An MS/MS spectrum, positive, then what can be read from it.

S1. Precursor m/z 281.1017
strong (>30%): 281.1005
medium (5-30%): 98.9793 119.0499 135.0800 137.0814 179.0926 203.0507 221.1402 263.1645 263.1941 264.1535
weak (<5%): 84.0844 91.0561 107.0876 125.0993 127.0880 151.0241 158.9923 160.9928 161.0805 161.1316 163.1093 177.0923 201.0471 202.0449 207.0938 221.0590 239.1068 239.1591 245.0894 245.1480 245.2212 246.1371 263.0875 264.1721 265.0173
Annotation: Neutral losses: C6H10O5 to 119.0499. Eluted at 0.5 min.

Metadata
Source: Homo sapiens
Strain: GSC 8-11
Genotype: ACADM knockdown (shACADM4)
Material: cultured cells
Data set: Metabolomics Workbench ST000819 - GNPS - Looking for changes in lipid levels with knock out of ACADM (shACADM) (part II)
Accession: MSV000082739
